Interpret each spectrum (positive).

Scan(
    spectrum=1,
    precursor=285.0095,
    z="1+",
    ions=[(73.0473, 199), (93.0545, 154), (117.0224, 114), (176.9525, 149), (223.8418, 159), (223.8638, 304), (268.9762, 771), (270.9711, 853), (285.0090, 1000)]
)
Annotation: Likely inorganic or metal-containing ion. Observed at 17.7 min.

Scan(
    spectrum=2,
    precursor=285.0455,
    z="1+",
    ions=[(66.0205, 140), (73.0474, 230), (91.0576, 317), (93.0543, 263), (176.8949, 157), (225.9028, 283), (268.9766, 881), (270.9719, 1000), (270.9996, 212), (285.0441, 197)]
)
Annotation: Likely inorganic or metal-containing ion. Observed at 17.7 min.

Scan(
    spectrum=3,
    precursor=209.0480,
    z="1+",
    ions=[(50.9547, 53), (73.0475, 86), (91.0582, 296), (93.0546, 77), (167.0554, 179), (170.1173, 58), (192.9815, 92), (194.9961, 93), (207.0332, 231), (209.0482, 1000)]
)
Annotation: Likely siloxane background ion. Observed at 17.9 min.

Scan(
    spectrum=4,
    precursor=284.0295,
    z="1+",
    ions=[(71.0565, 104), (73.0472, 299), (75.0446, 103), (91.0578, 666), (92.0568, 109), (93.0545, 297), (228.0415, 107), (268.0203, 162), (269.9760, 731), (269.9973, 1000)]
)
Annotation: By mass alone: 93.0545 C3H9O3+, 75.0446 C3H7O2+. Observed at 17.6 min.

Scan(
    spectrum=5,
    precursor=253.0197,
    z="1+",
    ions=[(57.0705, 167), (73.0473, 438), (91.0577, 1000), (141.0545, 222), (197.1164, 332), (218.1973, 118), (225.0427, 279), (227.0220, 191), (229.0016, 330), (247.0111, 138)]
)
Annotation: Likely iron adduct ion: FeC7H17O4S+. Observed at 17.8 min.

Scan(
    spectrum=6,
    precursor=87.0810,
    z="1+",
    ions=[(53.0029, 54), (55.0549, 279, "C4H7+"), (59.0498, 254, "C3H7O+"), (67.0549, 33), (69.0705, 1000, "C5H9+"), (87.0810, 232, "C5H11O+ (precursor)")]
)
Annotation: C5H11O+; most likely C5H10O as [M+H]+. No structure assigned. Observed at 17.8 min.
Ranked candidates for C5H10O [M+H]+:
- Pentanal, CCCCC=O 0.20
- Cyclopentanol, OC1CCCC1 0.06
- 1-Penten-3-ol, C=CC(O)CC 0.05
- Tetrahydropyran, C1CCOCC1 0.05
- none of these 0.64

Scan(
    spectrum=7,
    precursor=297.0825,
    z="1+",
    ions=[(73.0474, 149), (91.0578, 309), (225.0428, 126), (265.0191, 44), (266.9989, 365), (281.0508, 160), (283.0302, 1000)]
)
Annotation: Likely iron adduct ion: FeC10H25O4S+. Observed at 17.8 min.

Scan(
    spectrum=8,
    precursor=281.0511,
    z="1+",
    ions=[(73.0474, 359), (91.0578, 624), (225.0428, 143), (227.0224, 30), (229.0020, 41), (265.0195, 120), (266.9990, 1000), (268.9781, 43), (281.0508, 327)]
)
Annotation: Likely siloxane background ion. Observed at 17.6 min.

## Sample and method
Organism: Escherichia coli
Instrument: Q Exactive HF
Preparation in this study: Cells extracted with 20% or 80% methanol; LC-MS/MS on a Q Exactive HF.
Genotype: cutA deletion
Extract: 20% methanol
Title: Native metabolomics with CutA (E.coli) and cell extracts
